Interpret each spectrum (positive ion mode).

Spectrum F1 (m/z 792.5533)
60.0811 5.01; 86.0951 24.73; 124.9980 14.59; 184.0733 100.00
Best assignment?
The ion is C45H79NO8P+. Another ion of the same compound would help confirm this. Retention time: 15.6 min.

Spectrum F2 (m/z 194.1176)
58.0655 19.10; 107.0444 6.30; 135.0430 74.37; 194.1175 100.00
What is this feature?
[M]+ of C11H16NO2; best candidate, uncertain: (4-carboxyphenyl)methyl-trimethylazanium, C[N+](C)(C)Cc1ccc(C(=O)O)cc1. Retention time: 15.6 min.
Ranked candidates for C11H16NO2 [M]+: (4-carboxyphenyl)methyl-trimethylazanium, C[N+](C)(C)Cc1ccc(C(=O)O)cc1: 58% | (3-carboxyphenyl)methyl-trimethylazanium, C[N+](C)(C)Cc1cccc(C(=O)O)c1: 6% | other: 36%
Assigned peaks: m/z 58.0655 C3H8N+ | m/z 135.0430 C8H7O2+ | m/z 194.1175 C11H16NO2+ precursor

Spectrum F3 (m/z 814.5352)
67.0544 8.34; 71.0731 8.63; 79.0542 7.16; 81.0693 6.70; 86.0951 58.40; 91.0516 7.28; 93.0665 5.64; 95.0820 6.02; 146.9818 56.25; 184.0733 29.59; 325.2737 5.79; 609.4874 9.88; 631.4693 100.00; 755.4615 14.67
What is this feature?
Likely formula C45H78NO8P ([M+Na]+, ion C45H78NNaO8P+). Retention time: 15.6 min.
Assigned peaks: m/z 67.0544 C5H7+ | m/z 79.0542 C6H7+ | m/z 81.0693 C6H9+ | m/z 86.0951 C5H12N+ | m/z 146.9818 C2H5NaO4P+ | m/z 631.4693 C42H63O4+

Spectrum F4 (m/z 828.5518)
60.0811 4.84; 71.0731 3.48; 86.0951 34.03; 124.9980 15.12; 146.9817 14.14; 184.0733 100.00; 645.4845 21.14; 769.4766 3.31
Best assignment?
Best ion formula, uncertain: C46H80NNaO8P+. Retention time: 15.6 min.

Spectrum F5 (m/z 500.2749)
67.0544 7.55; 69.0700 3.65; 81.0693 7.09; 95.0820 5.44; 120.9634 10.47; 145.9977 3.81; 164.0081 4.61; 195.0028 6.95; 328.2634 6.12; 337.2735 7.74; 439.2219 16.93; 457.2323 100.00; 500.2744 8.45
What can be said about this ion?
The ion is C23H44NNaO7P+. A better scan would help confirm this. Retention time: 15.6 min.

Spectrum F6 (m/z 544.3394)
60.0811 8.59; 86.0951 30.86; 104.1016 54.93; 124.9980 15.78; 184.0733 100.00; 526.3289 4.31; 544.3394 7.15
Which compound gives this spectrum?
The ion is C28H51NO7P+. Another ion of the same compound would help confirm this. Retention time: 15.6 min.

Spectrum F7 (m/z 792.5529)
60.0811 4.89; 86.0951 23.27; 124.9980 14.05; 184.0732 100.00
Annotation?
The ion is C45H79NO8P+. Another ion of the same compound would help confirm this. Retention time: 15.6 min.

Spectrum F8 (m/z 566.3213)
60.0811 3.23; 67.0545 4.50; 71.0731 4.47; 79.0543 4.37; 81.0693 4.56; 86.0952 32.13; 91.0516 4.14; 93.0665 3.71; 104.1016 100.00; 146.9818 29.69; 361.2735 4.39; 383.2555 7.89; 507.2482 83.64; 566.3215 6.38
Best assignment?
The ion is C28H50NNaO7P+. Retention time: 15.6 min.

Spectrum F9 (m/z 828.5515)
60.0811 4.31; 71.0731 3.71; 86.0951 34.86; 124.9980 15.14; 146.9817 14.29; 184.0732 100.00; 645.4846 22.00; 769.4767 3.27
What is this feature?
Best ion formula, uncertain: C46H80NNaO8P+. Retention time: 15.7 min.

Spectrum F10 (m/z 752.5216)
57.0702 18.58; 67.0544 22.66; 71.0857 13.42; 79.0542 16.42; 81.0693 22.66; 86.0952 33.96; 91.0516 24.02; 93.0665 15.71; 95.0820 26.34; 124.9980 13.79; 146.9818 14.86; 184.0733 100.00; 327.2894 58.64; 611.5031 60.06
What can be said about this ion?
The ion is C42H75NO8P+. Retention time: 15.7 min.

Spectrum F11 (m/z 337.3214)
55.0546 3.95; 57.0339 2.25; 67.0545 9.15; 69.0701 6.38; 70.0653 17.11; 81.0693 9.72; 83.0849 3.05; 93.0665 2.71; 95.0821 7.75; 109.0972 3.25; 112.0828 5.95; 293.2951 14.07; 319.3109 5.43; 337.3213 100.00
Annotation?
Small ions: 83.0849 C6H11+, 81.0693 C6H9+. Retention time: 15.7 min.

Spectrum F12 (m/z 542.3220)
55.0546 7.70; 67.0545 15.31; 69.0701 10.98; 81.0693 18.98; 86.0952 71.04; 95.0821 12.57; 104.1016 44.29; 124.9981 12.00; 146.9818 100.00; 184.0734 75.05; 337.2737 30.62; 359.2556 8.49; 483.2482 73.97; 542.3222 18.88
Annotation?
The ion is C26H50NNaO7P+. Retention time: 15.7 min.

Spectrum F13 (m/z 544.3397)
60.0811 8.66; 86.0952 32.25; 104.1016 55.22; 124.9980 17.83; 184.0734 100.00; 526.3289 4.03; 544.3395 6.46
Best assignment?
Best ion formula, uncertain: C28H51NO7P+. Another ion of the same compound would help confirm this. Retention time: 15.7 min.

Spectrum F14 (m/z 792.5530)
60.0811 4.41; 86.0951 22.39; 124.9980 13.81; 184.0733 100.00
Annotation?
The ion is C45H79NO8P+. Another ion of the same compound would help confirm this. Retention time: 15.7 min.

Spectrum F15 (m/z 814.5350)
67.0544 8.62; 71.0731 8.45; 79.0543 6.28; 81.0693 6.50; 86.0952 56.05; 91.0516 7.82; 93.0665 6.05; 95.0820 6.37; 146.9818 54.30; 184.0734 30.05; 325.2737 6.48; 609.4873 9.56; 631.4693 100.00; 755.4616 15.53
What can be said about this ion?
Likely formula C45H78NO8P ([M+Na]+, ion C45H78NNaO8P+). Likely class: Glycerophospholipids. Retention time: 15.7 min.
Assigned peaks: m/z 67.0544 C5H7+ | m/z 79.0543 C6H7+ | m/z 81.0693 C6H9+ | m/z 86.0952 C5H12N+ | m/z 146.9818 C2H5NaO4P+ | m/z 631.4693 C42H63O4+

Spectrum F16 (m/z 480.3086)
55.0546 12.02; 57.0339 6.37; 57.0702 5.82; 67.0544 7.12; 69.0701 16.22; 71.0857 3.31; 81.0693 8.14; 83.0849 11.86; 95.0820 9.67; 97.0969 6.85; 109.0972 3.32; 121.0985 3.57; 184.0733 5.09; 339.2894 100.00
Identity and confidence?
The ion is C23H47NO7P+. Another ion of the same compound would help confirm this. Retention time: 15.7 min.

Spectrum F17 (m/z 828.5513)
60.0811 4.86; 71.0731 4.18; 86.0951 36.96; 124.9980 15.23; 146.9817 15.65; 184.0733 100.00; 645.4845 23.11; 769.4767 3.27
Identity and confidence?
Best ion formula, uncertain: C46H80NNaO8P+. Retention time: 15.7 min.

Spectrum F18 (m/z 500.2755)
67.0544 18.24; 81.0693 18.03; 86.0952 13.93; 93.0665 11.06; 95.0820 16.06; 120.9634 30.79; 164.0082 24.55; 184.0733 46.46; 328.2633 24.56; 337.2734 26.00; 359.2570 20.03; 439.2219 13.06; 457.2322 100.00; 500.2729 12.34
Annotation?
The ion is C23H44NNaO7P+. A better scan would help confirm this. Retention time: 15.8 min.

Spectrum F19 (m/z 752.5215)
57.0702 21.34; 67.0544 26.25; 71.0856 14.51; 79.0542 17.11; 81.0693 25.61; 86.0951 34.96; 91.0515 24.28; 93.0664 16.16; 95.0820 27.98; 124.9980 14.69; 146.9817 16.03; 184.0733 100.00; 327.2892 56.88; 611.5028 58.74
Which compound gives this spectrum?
The ion is C42H75NO8P+. Retention time: 15.8 min.

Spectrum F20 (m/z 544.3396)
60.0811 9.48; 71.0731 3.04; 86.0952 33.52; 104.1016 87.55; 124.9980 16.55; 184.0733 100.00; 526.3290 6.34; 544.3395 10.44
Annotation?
The ion is C28H51NO7P+. Another ion of the same compound would help confirm this. Retention time: 15.8 min.

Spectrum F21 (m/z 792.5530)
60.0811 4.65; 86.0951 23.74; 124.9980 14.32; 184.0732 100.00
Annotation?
The ion is C45H79NO8P+. Another ion of the same compound would help confirm this. Retention time: 15.8 min.

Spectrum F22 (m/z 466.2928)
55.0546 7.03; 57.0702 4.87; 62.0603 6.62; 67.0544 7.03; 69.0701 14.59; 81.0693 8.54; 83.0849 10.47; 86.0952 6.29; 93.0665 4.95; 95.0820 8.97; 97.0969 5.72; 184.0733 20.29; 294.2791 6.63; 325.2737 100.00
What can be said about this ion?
The ion is C22H45NO7P+. A better scan would help confirm this. Retention time: 15.8 min.

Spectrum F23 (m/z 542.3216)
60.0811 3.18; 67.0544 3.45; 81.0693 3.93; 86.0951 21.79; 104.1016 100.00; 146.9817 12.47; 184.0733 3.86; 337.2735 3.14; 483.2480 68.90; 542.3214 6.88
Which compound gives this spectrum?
The ion is C26H50NNaO7P+. A better scan would help confirm this. Retention time: 15.8 min.

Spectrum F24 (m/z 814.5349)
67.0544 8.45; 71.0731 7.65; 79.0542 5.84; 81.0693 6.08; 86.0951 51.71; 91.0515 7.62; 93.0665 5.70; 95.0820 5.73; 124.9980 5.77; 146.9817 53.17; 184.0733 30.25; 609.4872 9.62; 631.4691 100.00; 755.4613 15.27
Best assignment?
Likely formula C45H78NO8P ([M+Na]+, ion C45H78NNaO8P+). Retention time: 15.8 min.
Assigned peaks: m/z 67.0544 C5H7+ | m/z 79.0542 C6H7+ | m/z 81.0693 C6H9+ | m/z 86.0951 C5H12N+ | m/z 146.9817 C2H5NaO4P+ | m/z 631.4691 C42H63O4+

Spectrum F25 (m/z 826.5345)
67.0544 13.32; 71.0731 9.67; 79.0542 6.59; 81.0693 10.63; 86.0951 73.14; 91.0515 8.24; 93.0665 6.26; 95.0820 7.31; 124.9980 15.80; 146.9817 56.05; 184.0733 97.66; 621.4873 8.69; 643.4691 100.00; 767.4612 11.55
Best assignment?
Best ion formula, uncertain: C46H78NNaO8P+. Retention time: 15.8 min.
Assigned peaks: m/z 67.0544 C5H7+ | m/z 79.0542 C6H7+ | m/z 81.0693 C6H9+ | m/z 86.0951 C5H12N+ | m/z 146.9817 C2H5NaO4P+ | m/z 643.4691 C43H63O4+

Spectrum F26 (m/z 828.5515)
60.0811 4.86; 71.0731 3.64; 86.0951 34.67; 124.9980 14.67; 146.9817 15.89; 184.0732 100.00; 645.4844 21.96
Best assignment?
Best ion formula, uncertain: C46H80NNaO8P+. Retention time: 15.8 min.

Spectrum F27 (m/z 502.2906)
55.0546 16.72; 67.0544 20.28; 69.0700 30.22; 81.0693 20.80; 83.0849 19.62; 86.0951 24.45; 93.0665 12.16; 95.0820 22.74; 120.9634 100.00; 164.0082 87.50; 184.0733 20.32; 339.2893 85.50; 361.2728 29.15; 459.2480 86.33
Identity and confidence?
The ion is C23H46NNaO7P+. Retention time: 15.8 min.

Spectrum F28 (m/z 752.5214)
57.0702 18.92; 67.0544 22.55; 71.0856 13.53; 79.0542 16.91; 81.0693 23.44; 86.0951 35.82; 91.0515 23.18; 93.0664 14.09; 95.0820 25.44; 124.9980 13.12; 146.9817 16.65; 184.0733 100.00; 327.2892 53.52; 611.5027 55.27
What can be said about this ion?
The ion is C42H75NO8P+. Retention time: 15.9 min.

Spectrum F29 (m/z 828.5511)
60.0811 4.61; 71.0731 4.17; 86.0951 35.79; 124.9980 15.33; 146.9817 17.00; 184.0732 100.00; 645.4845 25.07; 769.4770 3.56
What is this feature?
Best ion formula, uncertain: C46H80NNaO8P+. Retention time: 15.9 min.

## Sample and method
Sample origin: Caenorhabditis elegans
Mass spectrometer: Q Exactive HF
Method: positive ion mode
Material: worm body (endo-metabolome)
Genotype: cest-33 mutant
Dataset: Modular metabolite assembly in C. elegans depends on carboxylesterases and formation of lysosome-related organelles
